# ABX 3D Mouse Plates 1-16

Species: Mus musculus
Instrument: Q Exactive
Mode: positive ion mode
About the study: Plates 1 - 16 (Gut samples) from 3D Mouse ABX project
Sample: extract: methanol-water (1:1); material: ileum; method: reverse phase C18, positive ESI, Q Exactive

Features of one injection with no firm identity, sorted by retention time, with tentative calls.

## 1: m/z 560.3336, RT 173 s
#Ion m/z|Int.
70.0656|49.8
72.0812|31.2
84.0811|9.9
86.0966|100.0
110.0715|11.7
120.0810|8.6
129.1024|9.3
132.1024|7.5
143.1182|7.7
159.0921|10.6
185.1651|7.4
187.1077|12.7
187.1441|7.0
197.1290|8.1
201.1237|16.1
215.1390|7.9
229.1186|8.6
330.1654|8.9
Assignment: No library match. Candidate ion formulas, none certain: C30H46N3O7+ (100% of fragment height). By mass alone: 159.0921 C10H11N2+, 143.1182 C7H15N2O+, 132.1024 C6H14NO2+, 129.1024 C6H13N2O+, 120.0810 C8H10N+, 110.0715 C5H8N3+, 86.0966 C5H12N+, 84.0811 C5H10N+, 72.0812 C4H10N+, 70.0656 C4H8N+. Possible markers: 86.0966 (leucine or isoleucine immonium), 70.0656 (proline immonium).

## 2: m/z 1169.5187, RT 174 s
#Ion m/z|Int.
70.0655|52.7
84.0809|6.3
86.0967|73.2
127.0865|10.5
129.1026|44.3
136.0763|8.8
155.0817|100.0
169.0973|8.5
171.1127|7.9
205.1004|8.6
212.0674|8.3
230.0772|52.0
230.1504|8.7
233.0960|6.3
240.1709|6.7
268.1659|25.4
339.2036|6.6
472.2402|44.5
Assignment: Ion formula probably C48H78N10NaO22+. This ion alone may not settle the call.
Annotated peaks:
70.0655 C4H8N+
84.0809 C5H10N+
86.0967 C5H12N+
127.0865 C6H11N2O+
129.1026 C6H13N2O+
136.0763 C8H10NO+
155.0817 C7H11N2O2+
169.0973 C8H13N2O2+
171.1127 C8H15N2O2+
230.1504 C10H20N3O3+
240.1709 C12H22N3O2+
268.1659 C13H22N3O3+

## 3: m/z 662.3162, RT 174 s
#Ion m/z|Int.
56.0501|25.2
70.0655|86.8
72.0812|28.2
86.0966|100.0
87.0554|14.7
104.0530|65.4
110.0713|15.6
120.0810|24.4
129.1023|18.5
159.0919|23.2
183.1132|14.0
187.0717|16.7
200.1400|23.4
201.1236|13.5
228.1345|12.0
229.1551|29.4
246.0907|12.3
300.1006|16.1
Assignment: Ion formula probably C30H44N7O10+. This spectrum alone may not be enough to confirm it.
Annotated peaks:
56.0501 C3H6N+
70.0655 C4H8N+
72.0812 C4H10N+
86.0966 C5H12N+
87.0554 C3H7N2O+
110.0713 C5H8N3+
120.0810 C8H10N+
129.1023 C6H13N2O+
159.0919 C10H11N2+
183.1132 C9H15N2O2+
187.0717 C7H11N2O4+
200.1400 C9H18N3O2+
201.1236 C9H17N2O3+
228.1345 C10H18N3O3+
229.1551 C11H21N2O3+
246.0907 C15H10N4+•
300.1006 C16H10N7+
Structure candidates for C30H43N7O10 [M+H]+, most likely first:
11% CC(C)CC(NC(=O)C(N)CC(N)=O)C(=O)NC(CCC(=O)O)C(=O)NC(Cc1c[nH]c2ccccc12)C(=O)NC(C(=O)O)C(C)O (in silico)
89% something else
